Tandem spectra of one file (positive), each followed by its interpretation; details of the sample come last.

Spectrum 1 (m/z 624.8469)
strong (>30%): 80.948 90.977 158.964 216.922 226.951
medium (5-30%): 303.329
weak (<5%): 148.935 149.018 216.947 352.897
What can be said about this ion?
Reads as inorganic or metal-containing ion. (p = 0.80). tR 8.0 min.

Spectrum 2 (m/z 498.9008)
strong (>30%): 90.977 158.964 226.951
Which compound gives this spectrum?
Probably not a sample metabolite as such: salt cluster ion, C7H3O10F6Na6+. (p = 0.96). tR 8.0 min.

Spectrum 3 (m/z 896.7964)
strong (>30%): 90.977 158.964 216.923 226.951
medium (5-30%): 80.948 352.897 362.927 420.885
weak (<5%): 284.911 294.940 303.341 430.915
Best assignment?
Probably not a sample metabolite as such: salt cluster ion, C12H12O24ClNa14+. (p = 0.86). tR 8.0 min.

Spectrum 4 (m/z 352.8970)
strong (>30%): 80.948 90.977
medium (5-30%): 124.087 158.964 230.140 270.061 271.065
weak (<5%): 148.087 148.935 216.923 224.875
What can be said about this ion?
Reads as inorganic or metal-containing ion. (p = 0.80). tR 8.1 min.

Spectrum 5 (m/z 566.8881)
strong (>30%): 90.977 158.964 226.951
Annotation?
Reads as inorganic or metal-containing ion. (p = 0.80). tR 8.1 min.

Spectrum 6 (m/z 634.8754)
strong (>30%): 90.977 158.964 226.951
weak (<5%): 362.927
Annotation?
Reads as inorganic or metal-containing ion. (p = 0.80). tR 8.1 min.

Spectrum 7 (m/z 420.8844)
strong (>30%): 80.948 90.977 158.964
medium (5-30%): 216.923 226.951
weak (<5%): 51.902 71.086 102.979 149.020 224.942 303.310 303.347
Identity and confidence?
Reads as inorganic or metal-containing ion. (p = 0.80). tR 8.1 min.

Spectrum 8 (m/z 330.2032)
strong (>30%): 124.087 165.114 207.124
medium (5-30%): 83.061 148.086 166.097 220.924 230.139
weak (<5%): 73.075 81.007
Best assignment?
Small ions: 166.097 C8H12N3O+, 165.114 C8H13N4+, 124.087 C6H10N3+, 83.061 C4H7N2+. Candidate ion formulas, none certain: C16H24N7O+ (69% of fragment height). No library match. tR 8.1 min.

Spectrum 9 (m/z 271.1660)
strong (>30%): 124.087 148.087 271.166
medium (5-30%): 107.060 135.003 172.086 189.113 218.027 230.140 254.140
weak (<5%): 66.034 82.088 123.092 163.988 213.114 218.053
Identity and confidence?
Tentative composition C14H19N6+. (p = 0.58). tR 8.1 min.
Assigned peaks: 271.166 C14H19N6+ (precursor); 254.140 C14H16N5+; 230.140 C12H16N5+; 213.114 C12H13N4+; 189.113 C10H13N4+; 172.086 C10H10N3+; 148.087 C8H10N3+; 124.087 C6H10N3+; 123.092 C7H11N2+; 107.060 C6H7N2+; 66.034 C4H4N+

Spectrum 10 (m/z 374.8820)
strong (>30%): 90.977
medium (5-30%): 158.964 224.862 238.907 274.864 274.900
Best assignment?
Reads as inorganic or metal-containing ion. This scan alone may not settle the call. (p = 0.78). tR 8.1 min.

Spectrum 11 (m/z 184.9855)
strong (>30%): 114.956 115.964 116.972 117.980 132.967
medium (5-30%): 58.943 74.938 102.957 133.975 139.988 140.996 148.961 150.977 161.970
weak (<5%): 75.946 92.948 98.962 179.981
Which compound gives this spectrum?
Reads as inorganic or metal-containing ion. (p = 0.80). tR 8.1 min.

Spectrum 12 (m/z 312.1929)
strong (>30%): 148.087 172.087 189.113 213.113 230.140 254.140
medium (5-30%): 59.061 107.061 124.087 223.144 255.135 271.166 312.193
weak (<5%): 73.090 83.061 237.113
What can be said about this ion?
Small ions: 148.087 C8H10N3+, 124.087 C6H10N3+, 107.061 C6H7N2+. Candidate ion formulas, none certain: C16H22N7+ (83% of fragment height). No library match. tR 8.1 min.

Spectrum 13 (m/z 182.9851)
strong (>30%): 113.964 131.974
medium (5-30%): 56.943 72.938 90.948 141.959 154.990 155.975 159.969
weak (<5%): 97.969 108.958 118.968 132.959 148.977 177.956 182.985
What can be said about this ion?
Reads as inorganic or metal-containing ion. (p = 0.80). tR 8.2 min.

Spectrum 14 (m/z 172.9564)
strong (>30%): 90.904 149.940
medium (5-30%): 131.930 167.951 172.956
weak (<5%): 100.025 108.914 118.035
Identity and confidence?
Reads as inorganic or metal-containing ion. (p = 0.80). tR 8.2 min.

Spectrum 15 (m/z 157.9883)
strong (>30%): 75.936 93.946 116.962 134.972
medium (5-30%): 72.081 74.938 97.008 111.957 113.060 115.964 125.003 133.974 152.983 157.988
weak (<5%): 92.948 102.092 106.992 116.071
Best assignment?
Reads as inorganic or metal-containing ion. (p = 0.80). tR 8.2 min.

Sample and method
Species: Bacillus subtilis
Instrument: Q Exactive HF
Preparation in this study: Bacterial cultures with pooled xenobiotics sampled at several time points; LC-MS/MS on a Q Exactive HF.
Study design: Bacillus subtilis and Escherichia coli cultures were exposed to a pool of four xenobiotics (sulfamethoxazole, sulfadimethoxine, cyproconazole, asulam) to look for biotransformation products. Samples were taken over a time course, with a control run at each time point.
Method: Q Exactive HF
Treatment: control (no xenobiotics)
Time: time point 5
Title: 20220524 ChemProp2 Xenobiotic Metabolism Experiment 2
